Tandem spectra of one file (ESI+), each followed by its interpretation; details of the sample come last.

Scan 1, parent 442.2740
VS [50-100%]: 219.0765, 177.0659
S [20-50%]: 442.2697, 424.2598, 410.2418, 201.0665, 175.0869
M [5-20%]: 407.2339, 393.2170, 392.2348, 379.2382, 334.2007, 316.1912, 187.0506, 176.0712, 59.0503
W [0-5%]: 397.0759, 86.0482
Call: Ion formula probably C25H36N3O4+. Confidence 0.81. Eluted at 2754 s.
Assigned peaks: m/z 59.0503 C3H7O+ | m/z 175.0869 C10H11N2O+ | m/z 176.0712 C10H10NO2+ | m/z 177.0659 C9H9N2O2+ | m/z 187.0506 C10H7N2O2+ | m/z 201.0665 C11H9N2O2+ | m/z 219.0765 C11H11N2O3+ | m/z 316.1912 C19H26NO3+ | m/z 334.2007 C19H28NO4+ | m/z 379.2382 C24H31N2O2+ (loss of CH5NO2) | m/z 392.2348 C24H30N3O2+ (loss of CH6O2) | m/z 393.2170 C24H29N2O3+ (loss of CH7NO) | m/z 407.2339 C25H31N2O3+ (loss of H2O + NH3) | m/z 424.2598 C25H34N3O3+ (loss of H2O) | m/z 442.2697 C25H36N3O4+ (precursor)

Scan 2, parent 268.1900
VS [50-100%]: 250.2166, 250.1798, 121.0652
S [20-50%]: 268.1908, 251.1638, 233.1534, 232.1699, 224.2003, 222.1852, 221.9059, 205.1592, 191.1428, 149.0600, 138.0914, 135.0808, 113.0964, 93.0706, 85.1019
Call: Ion formula probably C15H26NO3+. Confidence 0.80. Eluted at 2757 s.
Assigned peaks: m/z 85.1019 C6H13+ | m/z 93.0706 C7H9+ | m/z 113.0964 C7H13O+ | m/z 121.0652 C8H9O+ | m/z 135.0808 C9H11O+ | m/z 138.0914 C8H12NO+ | m/z 191.1428 C13H19O+ (loss of C2H7NO2) | m/z 205.1592 C14H21O+ (loss of CH5NO2) | m/z 222.1852 C14H24NO+ (loss of CH2O2) | m/z 224.2003 C14H26NO+ (loss of CO2) | m/z 232.1699 C15H22NO+ (loss of 2 H2O) | m/z 233.1534 C15H21O2+ (loss of H2O + NH3) | m/z 250.1798 C15H24NO2+ (loss of H2O) | m/z 251.1638 C15H23O3+ (loss of NH3) | m/z 268.1908 C15H26NO3+ (precursor)

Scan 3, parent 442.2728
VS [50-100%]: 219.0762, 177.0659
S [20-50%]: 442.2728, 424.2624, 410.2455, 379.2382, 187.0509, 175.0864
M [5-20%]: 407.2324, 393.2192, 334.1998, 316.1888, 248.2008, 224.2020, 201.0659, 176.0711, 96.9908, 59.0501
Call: Ion formula probably C25H36N3O4+. Confidence 0.81. Eluted at 2760 s.
Assigned peaks: m/z 59.0501 C3H7O+ | m/z 175.0864 C10H11N2O+ | m/z 176.0711 C10H10NO2+ | m/z 177.0659 C9H9N2O2+ | m/z 187.0509 C10H7N2O2+ | m/z 201.0659 C11H9N2O2+ | m/z 219.0762 C11H11N2O3+ | m/z 224.2020 C14H26NO+ | m/z 248.2008 C16H26NO+ | m/z 379.2382 C24H31N2O2+ (loss of CH5NO2) | m/z 393.2192 C24H29N2O3+ (loss of CH7NO) | m/z 407.2324 C25H31N2O3+ (loss of H2O + NH3) | m/z 410.2455 C24H32N3O3+ (loss of CH4O) | m/z 424.2624 C25H34N3O3+ (loss of H2O) | m/z 442.2728 C25H36N3O4+ (precursor)

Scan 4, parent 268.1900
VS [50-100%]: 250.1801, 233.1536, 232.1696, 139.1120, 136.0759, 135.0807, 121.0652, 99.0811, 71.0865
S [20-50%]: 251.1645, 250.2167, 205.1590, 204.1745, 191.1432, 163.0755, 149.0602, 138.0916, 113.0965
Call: Ion formula probably C15H26NO3+. Confidence 0.80. Eluted at 2764 s.
Assigned peaks: m/z 71.0865 C5H11+ | m/z 99.0811 C6H11O+ | m/z 113.0965 C7H13O+ | m/z 121.0652 C8H9O+ | m/z 135.0807 C9H11O+ | m/z 136.0759 C8H10NO+ | m/z 138.0916 C8H12NO+ | m/z 139.1120 C9H15O+ | m/z 191.1432 C13H19O+ (loss of C2H7NO2) | m/z 204.1745 C14H22N+ (loss of CH2O2 + H2O) | m/z 205.1590 C14H21O+ (loss of CH5NO2) | m/z 232.1696 C15H22NO+ (loss of 2 H2O) | m/z 233.1536 C15H21O2+ (loss of H2O + NH3) | m/z 250.1801 C15H24NO2+ (loss of H2O) | m/z 251.1645 C15H23O3+ (loss of NH3)

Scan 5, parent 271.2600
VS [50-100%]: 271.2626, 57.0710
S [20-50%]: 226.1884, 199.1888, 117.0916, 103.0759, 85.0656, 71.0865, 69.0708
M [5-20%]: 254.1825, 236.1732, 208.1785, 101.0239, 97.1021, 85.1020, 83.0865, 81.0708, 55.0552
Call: Small ions: 71.0865 C5H11+, 69.0708 C5H9+, 57.0710 C4H9+, 55.0552 C4H7+. No confident formula. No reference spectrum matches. Eluted at 2764 s.

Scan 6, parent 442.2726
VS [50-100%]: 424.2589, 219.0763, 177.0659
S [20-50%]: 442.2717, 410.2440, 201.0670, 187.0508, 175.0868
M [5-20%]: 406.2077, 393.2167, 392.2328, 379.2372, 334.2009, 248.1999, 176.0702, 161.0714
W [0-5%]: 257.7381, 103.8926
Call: Ion formula probably C25H36N3O4+. Confidence 0.81. Eluted at 2763 s.
Assigned peaks: m/z 161.0714 C9H9N2O+ | m/z 175.0868 C10H11N2O+ | m/z 176.0702 C10H10NO2+ | m/z 177.0659 C9H9N2O2+ | m/z 187.0508 C10H7N2O2+ | m/z 201.0670 C11H9N2O2+ | m/z 219.0763 C11H11N2O3+ | m/z 334.2009 C19H28NO4+ | m/z 379.2372 C24H31N2O2+ (loss of CH5NO2) | m/z 392.2328 C24H30N3O2+ (loss of CH6O2) | m/z 393.2167 C24H29N2O3+ (loss of CH7NO) | m/z 410.2440 C24H32N3O3+ (loss of CH4O) | m/z 424.2589 C25H34N3O3+ (loss of H2O) | m/z 442.2717 C25H36N3O4+ (precursor)

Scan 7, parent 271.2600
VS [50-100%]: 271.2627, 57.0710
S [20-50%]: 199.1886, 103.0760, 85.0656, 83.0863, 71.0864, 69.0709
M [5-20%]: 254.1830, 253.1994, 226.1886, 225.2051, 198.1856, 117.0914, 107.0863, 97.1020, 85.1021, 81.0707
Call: Small ions: 71.0864 C5H11+, 69.0709 C5H9+, 57.0710 C4H9+. No confident formula. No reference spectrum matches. Eluted at 2766 s.

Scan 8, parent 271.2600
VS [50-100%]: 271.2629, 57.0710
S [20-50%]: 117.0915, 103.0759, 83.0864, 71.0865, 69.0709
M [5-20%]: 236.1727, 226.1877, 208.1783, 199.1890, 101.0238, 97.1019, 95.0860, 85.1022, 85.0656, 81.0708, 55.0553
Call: Small ions: 71.0865 C5H11+, 69.0709 C5H9+, 57.0710 C4H9+, 55.0553 C4H7+. No confident formula. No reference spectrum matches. Eluted at 2761 s.

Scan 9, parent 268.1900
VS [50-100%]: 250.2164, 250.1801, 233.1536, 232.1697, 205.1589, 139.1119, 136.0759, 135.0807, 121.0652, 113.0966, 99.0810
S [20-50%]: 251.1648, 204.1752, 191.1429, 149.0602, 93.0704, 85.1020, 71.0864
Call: Small ions: 121.0652 C8H9O+, 113.0966 C7H13O+, 99.0810 C6H11O+, 93.0704 C7H9+, 85.1020 C6H13+, 71.0864 C5H11+. No confident formula. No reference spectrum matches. Eluted at 2763 s.

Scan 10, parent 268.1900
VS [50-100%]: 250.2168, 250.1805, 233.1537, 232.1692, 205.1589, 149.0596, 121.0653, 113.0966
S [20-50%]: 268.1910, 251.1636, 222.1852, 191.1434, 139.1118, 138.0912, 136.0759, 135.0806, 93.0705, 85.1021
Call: Ion formula probably C15H26NO3+. Confidence 0.80. Eluted at 2760 s.
Assigned peaks: m/z 85.1021 C6H13+ | m/z 93.0705 C7H9+ | m/z 113.0966 C7H13O+ | m/z 121.0653 C8H9O+ | m/z 135.0806 C9H11O+ | m/z 136.0759 C8H10NO+ | m/z 138.0912 C8H12NO+ | m/z 139.1118 C9H15O+ | m/z 191.1434 C13H19O+ (loss of C2H7NO2) | m/z 205.1589 C14H21O+ (loss of CH5NO2) | m/z 222.1852 C14H24NO+ (loss of CH2O2) | m/z 232.1692 C15H22NO+ (loss of 2 H2O) | m/z 233.1537 C15H21O2+ (loss of H2O + NH3) | m/z 250.1805 C15H24NO2+ (loss of H2O) | m/z 251.1636 C15H23O3+ (loss of NH3) | m/z 268.1910 C15H26NO3+ (precursor)

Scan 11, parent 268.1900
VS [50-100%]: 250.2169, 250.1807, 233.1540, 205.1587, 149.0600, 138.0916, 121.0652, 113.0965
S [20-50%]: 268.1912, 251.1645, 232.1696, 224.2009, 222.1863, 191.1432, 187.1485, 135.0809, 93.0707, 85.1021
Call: Ion formula probably C15H26NO3+. Confidence 0.80. Eluted at 2759 s.
Assigned peaks: m/z 85.1021 C6H13+ | m/z 93.0707 C7H9+ | m/z 113.0965 C7H13O+ | m/z 121.0652 C8H9O+ | m/z 135.0809 C9H11O+ | m/z 138.0916 C8H12NO+ | m/z 187.1485 C14H19+ (loss of CH7NO3) | m/z 191.1432 C13H19O+ (loss of C2H7NO2) | m/z 205.1587 C14H21O+ (loss of CH5NO2) | m/z 222.1863 C14H24NO+ (loss of CH2O2) | m/z 224.2009 C14H26NO+ (loss of CO2) | m/z 232.1696 C15H22NO+ (loss of 2 H2O) | m/z 233.1540 C15H21O2+ (loss of H2O + NH3) | m/z 250.1807 C15H24NO2+ (loss of H2O) | m/z 251.1645 C15H23O3+ (loss of NH3) | m/z 268.1912 C15H26NO3+ (precursor)

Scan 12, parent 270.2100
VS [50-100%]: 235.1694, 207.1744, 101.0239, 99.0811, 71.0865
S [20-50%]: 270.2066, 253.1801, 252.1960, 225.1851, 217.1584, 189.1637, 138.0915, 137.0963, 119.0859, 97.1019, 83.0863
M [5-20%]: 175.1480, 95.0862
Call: Ion formula probably C15H28NO3+. Confidence 0.79. Eluted at 2756 s.
Assigned peaks: m/z 71.0865 C5H11+ | m/z 83.0863 C6H11+ | m/z 95.0862 C7H11+ | m/z 97.1019 C7H13+ | m/z 99.0811 C6H11O+ | m/z 101.0239 C4H5O3+ | m/z 119.0859 C9H11+ | m/z 137.0963 C9H13O+ | m/z 138.0915 C8H12NO+ | m/z 175.1480 C13H19+ (loss of C2H9NO3) | m/z 189.1637 C14H21+ (loss of CH7NO3) | m/z 207.1744 C14H23O+ (loss of CH5NO2) | m/z 217.1584 C15H21O+ (loss of 2 H2O + NH3) | m/z 225.1851 C14H25O2+ (loss of CH3NO) | m/z 235.1694 C15H23O2+ (loss of H2O + NH3) | m/z 252.1960 C15H26NO2+ (loss of H2O) | m/z 253.1801 C15H25O3+ (loss of NH3) | m/z 270.2066 C15H28NO3+ (precursor)

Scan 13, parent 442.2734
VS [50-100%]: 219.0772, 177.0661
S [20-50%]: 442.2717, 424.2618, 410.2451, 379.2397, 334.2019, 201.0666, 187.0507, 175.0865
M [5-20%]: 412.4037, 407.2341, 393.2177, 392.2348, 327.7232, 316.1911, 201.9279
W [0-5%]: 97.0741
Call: Ion formula probably C25H36N3O4+. Confidence 0.81. Eluted at 2757 s.
Assigned peaks: m/z 175.0865 C10H11N2O+ | m/z 177.0661 C9H9N2O2+ | m/z 187.0507 C10H7N2O2+ | m/z 201.0666 C11H9N2O2+ | m/z 219.0772 C11H11N2O3+ | m/z 316.1911 C19H26NO3+ | m/z 334.2019 C19H28NO4+ | m/z 379.2397 C24H31N2O2+ (loss of CH5NO2) | m/z 392.2348 C24H30N3O2+ (loss of CH6O2) | m/z 393.2177 C24H29N2O3+ (loss of CH7NO) | m/z 407.2341 C25H31N2O3+ (loss of H2O + NH3) | m/z 410.2451 C24H32N3O3+ (loss of CH4O) | m/z 424.2618 C25H34N3O3+ (loss of H2O) | m/z 442.2717 C25H36N3O4+ (precursor)

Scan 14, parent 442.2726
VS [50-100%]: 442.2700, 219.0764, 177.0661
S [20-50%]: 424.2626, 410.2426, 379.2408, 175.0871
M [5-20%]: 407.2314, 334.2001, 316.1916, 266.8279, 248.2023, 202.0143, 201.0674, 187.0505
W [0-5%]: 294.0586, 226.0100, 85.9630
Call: Ion formula probably C25H36N3O4+. Confidence 0.81. Eluted at 2765 s.
Assigned peaks: m/z 175.0871 C10H11N2O+ | m/z 177.0661 C9H9N2O2+ | m/z 187.0505 C10H7N2O2+ | m/z 201.0674 C11H9N2O2+ | m/z 219.0764 C11H11N2O3+ | m/z 248.2023 C16H26NO+ | m/z 316.1916 C19H26NO3+ | m/z 379.2408 C24H31N2O2+ (loss of CH5NO2) | m/z 410.2426 C24H32N3O3+ (loss of CH4O) | m/z 424.2626 C25H34N3O3+ (loss of H2O) | m/z 442.2700 C25H36N3O4+ (precursor)

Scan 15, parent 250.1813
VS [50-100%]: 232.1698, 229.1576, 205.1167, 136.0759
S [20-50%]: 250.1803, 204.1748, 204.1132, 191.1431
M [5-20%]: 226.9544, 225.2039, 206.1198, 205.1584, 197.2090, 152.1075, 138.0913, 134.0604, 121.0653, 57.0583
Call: Ion C15H24NO2+, likely [M+H]+ of C15H23NO2; structure open. Confidence 0.83. Eluted at 2763 s.
Assigned peaks: m/z 121.0653 C8H9O+ | m/z 134.0604 C8H8NO+ | m/z 136.0759 C8H10NO+ | m/z 138.0913 C8H12NO+ | m/z 152.1075 C9H14NO+ (loss of C6H10O) | m/z 191.1431 C13H19O+ (loss of C2H5NO) | m/z 204.1748 C14H22N+ (loss of CH2O2) | m/z 205.1584 C14H21O+ (loss of CH3NO) | m/z 232.1698 C15H22NO+ (loss of H2O) | m/z 250.1803 C15H24NO2+ (precursor)

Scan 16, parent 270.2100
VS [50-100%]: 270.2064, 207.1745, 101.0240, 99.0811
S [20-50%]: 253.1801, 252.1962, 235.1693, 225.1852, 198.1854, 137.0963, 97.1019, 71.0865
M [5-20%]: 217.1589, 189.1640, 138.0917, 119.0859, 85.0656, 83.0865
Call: Ion formula probably C15H28NO3+. Confidence 0.79. Eluted at 2760 s.
Assigned peaks: m/z 71.0865 C5H11+ | m/z 83.0865 C6H11+ | m/z 85.0656 C5H9O+ | m/z 97.1019 C7H13+ | m/z 99.0811 C6H11O+ | m/z 101.0240 C4H5O3+ | m/z 119.0859 C9H11+ | m/z 137.0963 C9H13O+ | m/z 138.0917 C8H12NO+ | m/z 189.1640 C14H21+ (loss of CH7NO3) | m/z 198.1854 C12H24NO+ (loss of C3H4O2) | m/z 207.1745 C14H23O+ (loss of CH5NO2) | m/z 217.1589 C15H21O+ (loss of 2 H2O + NH3) | m/z 225.1852 C14H25O2+ (loss of CH3NO) | m/z 235.1693 C15H23O2+ (loss of H2O + NH3) | m/z 252.1962 C15H26NO2+ (loss of H2O) | m/z 253.1801 C15H25O3+ (loss of NH3) | m/z 270.2064 C15H28NO3+ (precursor)

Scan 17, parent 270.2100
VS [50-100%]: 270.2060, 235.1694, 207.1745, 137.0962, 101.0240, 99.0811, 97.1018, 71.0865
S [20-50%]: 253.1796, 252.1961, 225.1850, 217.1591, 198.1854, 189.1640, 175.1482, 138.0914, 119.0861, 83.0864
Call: Ion formula probably C15H28NO3+. Confidence 0.79. Eluted at 2757 s.
Assigned peaks: m/z 71.0865 C5H11+ | m/z 83.0864 C6H11+ | m/z 97.1018 C7H13+ | m/z 99.0811 C6H11O+ | m/z 101.0240 C4H5O3+ | m/z 119.0861 C9H11+ | m/z 137.0962 C9H13O+ | m/z 138.0914 C8H12NO+ | m/z 175.1482 C13H19+ (loss of C2H9NO3) | m/z 189.1640 C14H21+ (loss of CH7NO3) | m/z 198.1854 C12H24NO+ (loss of C3H4O2) | m/z 207.1745 C14H23O+ (loss of CH5NO2) | m/z 217.1591 C15H21O+ (loss of 2 H2O + NH3) | m/z 225.1850 C14H25O2+ (loss of CH3NO) | m/z 235.1694 C15H23O2+ (loss of H2O + NH3) | m/z 252.1961 C15H26NO2+ (loss of H2O) | m/z 253.1796 C15H25O3+ (loss of NH3) | m/z 270.2060 C15H28NO3+ (precursor)

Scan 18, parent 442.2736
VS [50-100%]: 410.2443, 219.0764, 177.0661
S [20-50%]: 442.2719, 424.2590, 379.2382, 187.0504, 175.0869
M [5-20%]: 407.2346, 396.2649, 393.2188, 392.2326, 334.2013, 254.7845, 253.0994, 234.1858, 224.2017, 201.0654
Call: Ion formula probably C25H36N3O4+. Confidence 0.81. Eluted at 2756 s.
Assigned peaks: m/z 175.0869 C10H11N2O+ | m/z 177.0661 C9H9N2O2+ | m/z 187.0504 C10H7N2O2+ | m/z 201.0654 C11H9N2O2+ | m/z 219.0764 C11H11N2O3+ | m/z 224.2017 C14H26NO+ | m/z 234.1858 C15H24NO+ | m/z 334.2013 C19H28NO4+ | m/z 379.2382 C24H31N2O2+ (loss of CH5NO2) | m/z 392.2326 C24H30N3O2+ (loss of CH6O2) | m/z 393.2188 C24H29N2O3+ (loss of CH7NO) | m/z 396.2649 C24H34N3O2+ (loss of CH2O2) | m/z 407.2346 C25H31N2O3+ (loss of H2O + NH3) | m/z 410.2443 C24H32N3O3+ (loss of CH4O) | m/z 424.2590 C25H34N3O3+ (loss of H2O) | m/z 442.2719 C25H36N3O4+ (precursor)

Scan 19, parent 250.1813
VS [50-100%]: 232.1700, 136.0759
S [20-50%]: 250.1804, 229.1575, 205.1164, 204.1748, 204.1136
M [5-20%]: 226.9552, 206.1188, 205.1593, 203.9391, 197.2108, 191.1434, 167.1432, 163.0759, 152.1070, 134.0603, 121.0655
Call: Ion C15H24NO2+, likely [M+H]+ of C15H23NO2; structure open. Confidence 0.83. Eluted at 2765 s.
Assigned peaks: m/z 121.0655 C8H9O+ | m/z 134.0603 C8H8NO+ | m/z 136.0759 C8H10NO+ | m/z 152.1070 C9H14NO+ (loss of C6H10O) | m/z 163.0759 C10H11O2+ (loss of C5H13N) | m/z 167.1432 C11H19O+ (loss of C4H5NO) | m/z 191.1434 C13H19O+ (loss of C2H5NO) | m/z 204.1748 C14H22N+ (loss of CH2O2) | m/z 205.1593 C14H21O+ (loss of CH3NO) | m/z 232.1700 C15H22NO+ (loss of H2O) | m/z 250.1804 C15H24NO2+ (precursor)

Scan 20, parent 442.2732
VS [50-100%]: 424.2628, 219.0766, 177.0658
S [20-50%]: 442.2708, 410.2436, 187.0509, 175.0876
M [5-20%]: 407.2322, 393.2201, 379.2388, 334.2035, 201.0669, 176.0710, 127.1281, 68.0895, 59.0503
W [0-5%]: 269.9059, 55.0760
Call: Ion formula probably C25H36N3O4+. Confidence 0.81. Eluted at 2759 s.
Assigned peaks: m/z 175.0876 C10H11N2O+ | m/z 176.0710 C10H10NO2+ | m/z 177.0658 C9H9N2O2+ | m/z 187.0509 C10H7N2O2+ | m/z 201.0669 C11H9N2O2+ | m/z 219.0766 C11H11N2O3+ | m/z 334.2035 C19H28NO4+ | m/z 379.2388 C24H31N2O2+ (loss of CH5NO2) | m/z 393.2201 C24H29N2O3+ (loss of CH7NO) | m/z 407.2322 C25H31N2O3+ (loss of H2O + NH3) | m/z 410.2436 C24H32N3O3+ (loss of CH4O) | m/z 424.2628 C25H34N3O3+ (loss of H2O) | m/z 442.2708 C25H36N3O4+ (precursor)

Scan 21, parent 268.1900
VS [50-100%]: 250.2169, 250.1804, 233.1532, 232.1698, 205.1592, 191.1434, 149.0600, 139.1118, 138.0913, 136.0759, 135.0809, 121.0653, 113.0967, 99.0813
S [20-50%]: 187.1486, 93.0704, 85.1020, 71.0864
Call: Precursor loses H2O + NH3 to 233.1532. Small ions: 135.0809 C9H11O+, 121.0653 C8H9O+, 113.0967 C7H13O+, 99.0813 C6H11O+, 93.0704 C7H9+, 85.1020 C6H13+, 71.0864 C5H11+. No confident formula. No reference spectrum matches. Eluted at 2762 s.

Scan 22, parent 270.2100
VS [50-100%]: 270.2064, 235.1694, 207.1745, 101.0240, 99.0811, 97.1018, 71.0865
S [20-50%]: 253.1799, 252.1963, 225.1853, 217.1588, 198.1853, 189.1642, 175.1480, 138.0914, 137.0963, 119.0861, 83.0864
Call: Ion formula probably C15H28NO3+. Confidence 0.79. Eluted at 2759 s.
Assigned peaks: m/z 71.0865 C5H11+ | m/z 83.0864 C6H11+ | m/z 97.1018 C7H13+ | m/z 99.0811 C6H11O+ | m/z 101.0240 C4H5O3+ | m/z 119.0861 C9H11+ | m/z 137.0963 C9H13O+ | m/z 138.0914 C8H12NO+ | m/z 175.1480 C13H19+ (loss of C2H9NO3) | m/z 189.1642 C14H21+ (loss of CH7NO3) | m/z 198.1853 C12H24NO+ (loss of C3H4O2) | m/z 207.1745 C14H23O+ (loss of CH5NO2) | m/z 217.1588 C15H21O+ (loss of 2 H2O + NH3) | m/z 225.1853 C14H25O2+ (loss of CH3NO) | m/z 235.1694 C15H23O2+ (loss of H2O + NH3) | m/z 252.1963 C15H26NO2+ (loss of H2O) | m/z 253.1799 C15H25O3+ (loss of NH3) | m/z 270.2064 C15H28NO3+ (precursor)

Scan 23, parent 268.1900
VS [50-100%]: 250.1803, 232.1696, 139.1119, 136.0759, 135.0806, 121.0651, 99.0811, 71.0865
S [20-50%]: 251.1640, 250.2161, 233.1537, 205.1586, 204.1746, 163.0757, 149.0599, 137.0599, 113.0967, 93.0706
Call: Ion C15H26NO3+, likely [M+H]+ of C15H25NO3; structure open. Confidence 0.71. Eluted at 2766 s.
Assigned peaks: m/z 71.0865 C5H11+ | m/z 93.0706 C7H9+ | m/z 99.0811 C6H11O+ | m/z 113.0967 C7H13O+ | m/z 121.0651 C8H9O+ | m/z 135.0806 C9H11O+ | m/z 136.0759 C8H10NO+ | m/z 137.0599 C8H9O2+ | m/z 139.1119 C9H15O+ | m/z 204.1746 C14H22N+ (loss of CH2O2 + H2O) | m/z 205.1586 C14H21O+ (loss of CH5NO2) | m/z 232.1696 C15H22NO+ (loss of 2 H2O) | m/z 233.1537 C15H21O2+ (loss of H2O + NH3) | m/z 250.1803 C15H24NO2+ (loss of H2O) | m/z 251.1640 C15H23O3+ (loss of NH3)

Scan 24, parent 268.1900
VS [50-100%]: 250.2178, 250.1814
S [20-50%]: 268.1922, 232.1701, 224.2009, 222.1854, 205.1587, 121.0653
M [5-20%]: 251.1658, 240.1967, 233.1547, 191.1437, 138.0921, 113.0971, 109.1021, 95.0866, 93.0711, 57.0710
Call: Ion formula probably C15H26NO3+. Confidence 0.80. Eluted at 2754 s.
Assigned peaks: m/z 57.0710 C4H9+ | m/z 93.0711 C7H9+ | m/z 95.0866 C7H11+ | m/z 109.1021 C8H13+ | m/z 113.0971 C7H13O+ | m/z 121.0653 C8H9O+ | m/z 138.0921 C8H12NO+ | m/z 191.1437 C13H19O+ (loss of C2H7NO2) | m/z 205.1587 C14H21O+ (loss of CH5NO2) | m/z 222.1854 C14H24NO+ (loss of CH2O2) | m/z 224.2009 C14H26NO+ (loss of CO2) | m/z 232.1701 C15H22NO+ (loss of 2 H2O) | m/z 233.1547 C15H21O2+ (loss of H2O + NH3) | m/z 240.1967 C14H26NO2+ (loss of CO) | m/z 250.1814 C15H24NO2+ (loss of H2O) | m/z 251.1658 C15H23O3+ (loss of NH3) | m/z 268.1922 C15H26NO3+ (precursor)

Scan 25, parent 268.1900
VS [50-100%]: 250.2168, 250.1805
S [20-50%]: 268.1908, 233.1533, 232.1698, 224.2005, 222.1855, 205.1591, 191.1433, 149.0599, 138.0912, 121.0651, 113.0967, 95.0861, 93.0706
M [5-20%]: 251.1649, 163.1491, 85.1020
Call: Precursor loses CO2 to 224.2005. Small ions: 163.1491 C12H19+, 113.0967 C7H13O+, 95.0861 C7H11+, 93.0706 C7H9+, 85.1020 C6H13+. No confident formula. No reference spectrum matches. Eluted at 2756 s.

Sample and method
Sample origin: Streptomyces coelicolor
Acquired on: Diones UltiMate 3000
Preparation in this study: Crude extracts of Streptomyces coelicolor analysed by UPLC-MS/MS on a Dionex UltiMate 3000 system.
Data set: Streptomyces data August 2019
